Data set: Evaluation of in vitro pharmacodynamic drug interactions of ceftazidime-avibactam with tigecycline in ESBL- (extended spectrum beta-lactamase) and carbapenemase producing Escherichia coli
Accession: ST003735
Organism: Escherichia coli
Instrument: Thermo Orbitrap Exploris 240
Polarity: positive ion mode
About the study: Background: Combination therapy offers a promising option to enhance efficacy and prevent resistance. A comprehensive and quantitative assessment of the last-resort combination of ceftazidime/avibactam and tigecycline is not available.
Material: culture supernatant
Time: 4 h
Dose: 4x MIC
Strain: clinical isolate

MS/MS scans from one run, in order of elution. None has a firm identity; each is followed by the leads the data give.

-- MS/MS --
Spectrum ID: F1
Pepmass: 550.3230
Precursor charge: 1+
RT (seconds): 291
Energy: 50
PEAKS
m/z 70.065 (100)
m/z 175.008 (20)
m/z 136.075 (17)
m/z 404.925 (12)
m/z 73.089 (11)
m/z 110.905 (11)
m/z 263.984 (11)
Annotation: Small ions: 136.075 C8H10NO+, 70.065 C4H8N+. No formula scored well. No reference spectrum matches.

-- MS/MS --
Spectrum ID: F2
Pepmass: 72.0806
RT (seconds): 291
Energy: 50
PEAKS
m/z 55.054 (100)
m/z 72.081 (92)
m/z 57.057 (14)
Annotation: Composition C4H10N+; not identified further. May be an in-source fragment.
Annotated peaks: 55.054: C4H7+ (NH3 lost); 72.081: precursor

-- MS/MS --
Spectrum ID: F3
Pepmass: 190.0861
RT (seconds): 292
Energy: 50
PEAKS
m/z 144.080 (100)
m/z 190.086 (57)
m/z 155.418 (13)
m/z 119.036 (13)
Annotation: Likely formula C11H11NO2 ([M+H]+, ion C11H12NO2+). A better scan would help confirm this.
Annotated peaks: 119.036: C7H5NO+•; 144.080: C10H10N+ (CH2O2 lost); 190.086: precursor

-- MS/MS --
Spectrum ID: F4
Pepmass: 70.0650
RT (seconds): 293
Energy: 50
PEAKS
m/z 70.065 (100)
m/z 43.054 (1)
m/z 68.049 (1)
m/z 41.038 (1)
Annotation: Composition C4H8N+; not identified further.
Annotated peaks: 41.038: C3H5+ (CH3N lost); 43.054: C3H7+ (HCN lost); 70.065: precursor

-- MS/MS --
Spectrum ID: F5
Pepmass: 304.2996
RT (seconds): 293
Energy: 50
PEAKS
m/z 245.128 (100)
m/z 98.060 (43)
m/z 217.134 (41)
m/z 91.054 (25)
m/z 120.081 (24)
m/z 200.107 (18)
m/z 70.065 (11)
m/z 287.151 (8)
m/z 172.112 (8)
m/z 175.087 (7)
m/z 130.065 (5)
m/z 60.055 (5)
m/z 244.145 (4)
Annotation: Tentative composition C21H38N+. Much of the strong signal is not assigned to this ion. The spectrum may be mixed.

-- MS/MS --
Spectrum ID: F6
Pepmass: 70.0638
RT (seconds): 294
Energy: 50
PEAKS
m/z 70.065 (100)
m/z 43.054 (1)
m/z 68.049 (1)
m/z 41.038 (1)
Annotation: Tentative composition C4H8N+. The spectrum may be mixed.
Annotated peaks: 41.038: C3H5+ (CH3N lost); 43.054: C3H7+ (HCN lost); 70.065: precursor

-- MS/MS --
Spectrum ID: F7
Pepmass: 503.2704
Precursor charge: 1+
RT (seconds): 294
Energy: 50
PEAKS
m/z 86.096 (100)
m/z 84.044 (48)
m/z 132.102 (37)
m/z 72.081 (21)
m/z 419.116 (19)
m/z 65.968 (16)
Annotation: Tentative composition C22H39N4O9+.
Annotated peaks: 72.081: C4H10N+; 84.044: C4H6NO+; 86.096: C5H12N+; 132.102: C6H14NO2+

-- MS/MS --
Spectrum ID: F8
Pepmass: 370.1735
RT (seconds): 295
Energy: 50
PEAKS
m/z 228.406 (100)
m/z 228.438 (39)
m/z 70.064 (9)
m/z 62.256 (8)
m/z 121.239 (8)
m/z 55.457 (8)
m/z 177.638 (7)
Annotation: Composition C15H29KN3O5+; not identified further. Another ion of the same compound would help confirm this. Much of the strong signal is not assigned to this ion.

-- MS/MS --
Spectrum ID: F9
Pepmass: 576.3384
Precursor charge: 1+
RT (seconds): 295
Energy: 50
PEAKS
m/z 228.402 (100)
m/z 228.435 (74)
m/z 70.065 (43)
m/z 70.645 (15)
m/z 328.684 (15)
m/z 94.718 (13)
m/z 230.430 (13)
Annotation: Tentative composition C29H46N5O7+. Another ion of the same compound would help confirm this. Much of the strong signal is not assigned to this ion.

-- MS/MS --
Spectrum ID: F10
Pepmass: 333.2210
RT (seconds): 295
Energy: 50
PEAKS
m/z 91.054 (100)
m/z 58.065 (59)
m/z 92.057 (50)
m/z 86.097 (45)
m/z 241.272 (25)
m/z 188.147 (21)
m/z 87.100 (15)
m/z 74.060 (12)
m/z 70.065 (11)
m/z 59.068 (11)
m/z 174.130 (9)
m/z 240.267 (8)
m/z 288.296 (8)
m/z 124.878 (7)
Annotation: Likely formula C15H29N3O5 ([M+H]+, ion C15H30N3O5+). What was isolated is the M+1 isotope of that ion.

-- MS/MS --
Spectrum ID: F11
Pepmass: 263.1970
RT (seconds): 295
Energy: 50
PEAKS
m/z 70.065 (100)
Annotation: Tentative composition C12H27N2O4+. Another ion of the same compound would help confirm this. The spectrum may be mixed.
Annotated peaks: 70.065: C4H8N+

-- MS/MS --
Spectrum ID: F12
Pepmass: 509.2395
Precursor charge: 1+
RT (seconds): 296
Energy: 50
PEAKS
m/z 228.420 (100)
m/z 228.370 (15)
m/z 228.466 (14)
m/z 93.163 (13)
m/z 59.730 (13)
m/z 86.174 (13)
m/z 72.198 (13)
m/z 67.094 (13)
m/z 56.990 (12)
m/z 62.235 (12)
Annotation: Composition C27H33N4O6+; not identified further. Another ion of the same compound would help confirm this. Much of the strong signal is not assigned to this ion.

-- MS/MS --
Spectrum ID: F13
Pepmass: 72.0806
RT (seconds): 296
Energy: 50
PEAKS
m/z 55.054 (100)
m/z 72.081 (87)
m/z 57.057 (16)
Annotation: Composition C4H10N+; not identified further. May be an in-source fragment.
Annotated peaks: 55.054: C4H7+ (NH3 lost); 72.081: precursor

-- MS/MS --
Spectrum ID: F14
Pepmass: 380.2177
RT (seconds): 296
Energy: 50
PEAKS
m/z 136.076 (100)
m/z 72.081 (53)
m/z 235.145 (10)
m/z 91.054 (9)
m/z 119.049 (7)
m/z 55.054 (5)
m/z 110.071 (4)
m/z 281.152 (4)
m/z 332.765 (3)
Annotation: Tentatively Tyr-Val-Val, CC(C)C(NC(=O)C(NC(=O)C(N)Cc1ccc(O)cc1)C(C)C)C(=O)O or a related isomer (C19H29N3O5, [M+H]+).
Annotated peaks: 55.054: C4H7+; 72.081: C4H10N+; 91.054: C7H7+; 110.071: C5H8N3+; 119.049: C8H7O+; 136.076: C8H10NO+; 235.145: C13H19N2O2+
Ranked candidates for C19H29N3O5 [M+H]+: Val-tyr-val, CC(C)C(N)C(=O)NC(Cc1ccc(O)cc1)C(=O)NC(C(=O)O)C(C)C, p=23%; Tyr-Val-Val, CC(C)C(NC(=O)C(NC(=O)C(N)Cc1ccc(O)cc1)C(C)C)C(=O)O, p=7%; other, p=70%

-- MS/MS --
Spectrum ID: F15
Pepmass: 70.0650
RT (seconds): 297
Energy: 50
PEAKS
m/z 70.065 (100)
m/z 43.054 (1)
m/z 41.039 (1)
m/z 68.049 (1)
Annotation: Composition C4H8N+; not identified further.
Annotated peaks: 41.039: C3H5+ (CH3N lost); 43.054: C3H7+ (HCN lost); 70.065: precursor

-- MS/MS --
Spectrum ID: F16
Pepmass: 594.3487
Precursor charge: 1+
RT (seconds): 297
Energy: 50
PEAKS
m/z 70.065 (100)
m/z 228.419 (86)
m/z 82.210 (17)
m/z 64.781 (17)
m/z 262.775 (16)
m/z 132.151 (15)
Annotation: Tentative composition C29H48N5O8+. Much of the strong signal is not assigned to this ion.

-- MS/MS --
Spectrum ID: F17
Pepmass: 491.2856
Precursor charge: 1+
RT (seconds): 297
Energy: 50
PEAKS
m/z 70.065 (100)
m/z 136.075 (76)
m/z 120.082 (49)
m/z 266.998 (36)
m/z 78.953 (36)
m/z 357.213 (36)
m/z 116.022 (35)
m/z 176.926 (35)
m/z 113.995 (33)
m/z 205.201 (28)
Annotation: Tentative composition C25H39N4O6+. The call may need more than this one scan.
Annotated peaks: 70.065: C4H8N+; 113.995: C4H2O4+•; 120.082: C8H10N+; 136.075: C8H10NO+; 205.201: C9H25N4O+; 357.213: C16H29N4O5+
Ranked candidates for C25H38N4O6 [M+H]+: tyrosyl-l-valyl-l-prolyl-l-leucine, CC(C)CC(NC(=O)C1CCCN1C(=O)C(NC(=O)C(N)Cc1ccc(O)cc1)C(C)C)C(=O)O, p=11%; other, p=89%

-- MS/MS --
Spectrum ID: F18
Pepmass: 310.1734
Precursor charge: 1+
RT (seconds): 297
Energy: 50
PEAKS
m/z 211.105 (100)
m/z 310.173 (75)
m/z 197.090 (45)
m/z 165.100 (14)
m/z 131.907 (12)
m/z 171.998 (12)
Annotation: Likely formula C13H25N3O4 ([M+Na]+, ion C13H25N3NaO4+).
Annotated peaks: 165.100: C7H14N2NaO+; 197.090: C7H14N2NaO3+; 211.105: C8H16N2NaO3+ (C5H9NO lost); 310.173: precursor
Ranked candidates for C13H25N3O4 [M+Na]+: Gly-Ile-Val, CCC(C)C(NC(=O)CN)C(=O)NC(C(=O)O)C(C)C, p=8%; Ile-Gly-Val, CCC(C)C(N)C(=O)NCC(=O)NC(C(=O)O)C(C)C, p=5%; Gly-Leu-Val, CC(C)CC(NC(=O)CN)C(=O)NC(C(=O)O)C(C)C, p=4%; Gly-Val-Leu, CC(C)CC(NC(=O)C(NC(=O)CN)C(C)C)C(=O)O, p=4%; CCCC(NC(=O)CN)C(=O)NC(CC(C)C)C(=O)O (in silico), p=4%; other, p=75%

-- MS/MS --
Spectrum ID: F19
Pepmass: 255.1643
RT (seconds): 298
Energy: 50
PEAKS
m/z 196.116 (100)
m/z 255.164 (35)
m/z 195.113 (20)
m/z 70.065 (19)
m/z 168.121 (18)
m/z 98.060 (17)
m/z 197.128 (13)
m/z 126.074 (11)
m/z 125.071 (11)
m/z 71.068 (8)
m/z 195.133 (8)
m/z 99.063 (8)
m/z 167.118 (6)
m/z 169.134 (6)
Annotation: Composition C11H20N5O2+; not identified further. What was isolated is the M+1 isotope of that ion.

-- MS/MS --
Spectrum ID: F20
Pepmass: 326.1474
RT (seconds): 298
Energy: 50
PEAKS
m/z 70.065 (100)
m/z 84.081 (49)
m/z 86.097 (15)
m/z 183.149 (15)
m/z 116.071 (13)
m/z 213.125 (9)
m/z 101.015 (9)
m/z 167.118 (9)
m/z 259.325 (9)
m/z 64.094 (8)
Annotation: Likely formula C13H25N3O4 ([M+K]+, ion C13H25KN3O4+). Another ion of the same compound would help confirm this.
Annotated peaks: 70.065: C4H8N+; 84.081: C5H10N+; 86.097: C5H12N+; 116.071: C5H10NO2+; 167.118: C9H15N2O+; 183.149: C10H19N2O+; 213.125: C10H22KO2+

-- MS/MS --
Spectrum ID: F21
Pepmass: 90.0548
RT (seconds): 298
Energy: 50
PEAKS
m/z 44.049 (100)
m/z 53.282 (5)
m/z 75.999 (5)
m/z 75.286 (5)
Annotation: Composition C3H8NO2+; not identified further. A better scan would help confirm this.
Annotated peaks: 44.049: C2H6N+ (CH2O2 lost)
Ranked candidates for C3H7NO2 [M+H]+: Alanine, CC(N)C(=O)O, p=23%; Sarcosine, CNCC(=O)O, p=3%; beta-Alanine, NCCC(=O)O, p=3%; other, p=71%

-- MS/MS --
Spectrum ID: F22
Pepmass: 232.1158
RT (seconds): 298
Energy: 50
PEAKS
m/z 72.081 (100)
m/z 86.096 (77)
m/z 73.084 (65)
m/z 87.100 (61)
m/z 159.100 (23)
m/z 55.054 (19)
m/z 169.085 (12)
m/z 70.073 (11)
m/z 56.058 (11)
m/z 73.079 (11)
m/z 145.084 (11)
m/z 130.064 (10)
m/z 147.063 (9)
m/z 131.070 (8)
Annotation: Composition C13H15N2O2+; not identified further. What was isolated is the M+1 isotope of that ion. The spectrum may be mixed.

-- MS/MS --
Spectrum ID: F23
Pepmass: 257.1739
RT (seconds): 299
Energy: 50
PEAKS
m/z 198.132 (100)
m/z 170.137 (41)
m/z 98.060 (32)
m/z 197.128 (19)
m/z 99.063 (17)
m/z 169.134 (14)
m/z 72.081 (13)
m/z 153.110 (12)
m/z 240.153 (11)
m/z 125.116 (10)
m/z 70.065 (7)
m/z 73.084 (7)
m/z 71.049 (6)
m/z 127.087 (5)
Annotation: Small ions: 72.081 C4H10N+, 71.049 C4H7O+, 70.065 C4H8N+. No formula scored well. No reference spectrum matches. The spectrum may be mixed.

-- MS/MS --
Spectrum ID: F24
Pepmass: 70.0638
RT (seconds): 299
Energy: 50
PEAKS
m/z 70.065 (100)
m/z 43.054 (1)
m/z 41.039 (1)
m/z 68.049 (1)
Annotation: Tentative composition C4H8N+.
Annotated peaks: 41.039: C3H5+ (CH3N lost); 43.054: C3H7+ (HCN lost); 70.065: precursor

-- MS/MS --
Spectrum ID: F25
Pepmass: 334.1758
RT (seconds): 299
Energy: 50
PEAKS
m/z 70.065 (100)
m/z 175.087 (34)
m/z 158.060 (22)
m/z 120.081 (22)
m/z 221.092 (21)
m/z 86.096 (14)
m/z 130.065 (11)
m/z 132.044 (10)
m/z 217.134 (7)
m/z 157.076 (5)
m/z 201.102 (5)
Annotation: Tentatively Pro-Phe-Ala, CC(NC(=O)C(Cc1ccccc1)NC(=O)C1CCCN1)C(=O)O or a related isomer (C17H23N3O4, [M+H]+).
Annotated peaks: 70.065: C4H8N+; 86.096: C5H12N+; 120.081: C8H10N+; 130.065: C9H8N+; 132.044: C8H6NO+; 157.076: C10H9N2+; 158.060: C10H8NO+; 175.087: C10H11N2O+; 201.102: C12H13N2O+; 217.134: C13H17N2O+; 221.092: C11H13N2O3+
Ranked candidates for C17H23N3O4 [M+H]+: Pro-Phe-Ala, CC(NC(=O)C(Cc1ccccc1)NC(=O)C1CCCN1)C(=O)O, p=67%; other, p=33%

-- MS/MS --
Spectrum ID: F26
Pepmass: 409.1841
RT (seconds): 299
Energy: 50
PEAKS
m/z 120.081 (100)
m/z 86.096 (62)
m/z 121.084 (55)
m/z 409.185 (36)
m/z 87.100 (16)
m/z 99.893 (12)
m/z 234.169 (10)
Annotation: Likely formula C17H30N4O5 ([M+K]+, ion C17H30KN4O5+). Class: Polypeptides. Another ion of the same compound would help confirm this.
Annotated peaks: 86.096: C5H12N+; 120.081: C8H10N+; 234.169: C11H24NO4+; 409.185: precursor

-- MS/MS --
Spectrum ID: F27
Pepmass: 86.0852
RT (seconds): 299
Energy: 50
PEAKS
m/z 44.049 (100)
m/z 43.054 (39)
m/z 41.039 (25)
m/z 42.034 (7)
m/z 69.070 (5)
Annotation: Small ions: 44.049 C2H6N+, 43.054 C3H7+, 42.034 C2H4N+, 41.039 C3H5+. No formula scored well. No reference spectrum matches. The spectrum may be mixed.

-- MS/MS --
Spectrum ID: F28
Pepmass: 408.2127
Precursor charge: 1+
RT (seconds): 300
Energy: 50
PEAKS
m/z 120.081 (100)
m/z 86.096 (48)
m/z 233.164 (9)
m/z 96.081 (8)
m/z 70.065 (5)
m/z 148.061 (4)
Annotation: Likely formula C20H29N3O6 ([M+H]+, ion C20H30N3O6+). Class: Polypeptides.
Annotated peaks: 70.065: C4H8N+; 86.096: C5H12N+; 96.081: C6H10N+; 120.081: C8H10N+; 233.164: C14H21N2O+
Ranked candidates for C20H29N3O6 [M+H]+: Leu-Phe-Glu, CC(C)CC(N)C(=O)NC(Cc1ccccc1)C(=O)NC(CCC(=O)O)C(=O)O, p=28%; Ile-Phe-Glu, CCC(C)C(N)C(=O)NC(Cc1ccccc1)C(=O)NC(CCC(=O)O)C(=O)O, p=17%; other, p=55%

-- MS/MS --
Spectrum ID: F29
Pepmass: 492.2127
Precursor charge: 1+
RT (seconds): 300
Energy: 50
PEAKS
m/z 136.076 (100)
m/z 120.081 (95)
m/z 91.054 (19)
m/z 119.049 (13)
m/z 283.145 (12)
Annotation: Tentatively Phe-Tyr-Tyr, NC(Cc1ccccc1)C(=O)NC(Cc1ccc(O)cc1)C(=O)NC(Cc1ccc(O)cc1)C(=O)O or a related isomer (C27H29N3O6, [M+H]+). Class: Polypeptides.
Annotated peaks: 91.054: C7H7+; 119.049: C8H7O+; 120.081: C8H10N+; 136.076: C8H10NO+
Ranked candidates for C27H29N3O6 [M+H]+: Tyr-Phe-Tyr, NC(Cc1ccc(O)cc1)C(=O)NC(Cc1ccccc1)C(=O)NC(Cc1ccc(O)cc1)C(=O)O, p=26%; Phe-Tyr-Tyr, NC(Cc1ccccc1)C(=O)NC(Cc1ccc(O)cc1)C(=O)NC(Cc1ccc(O)cc1)C(=O)O, p=19%; other, p=55%
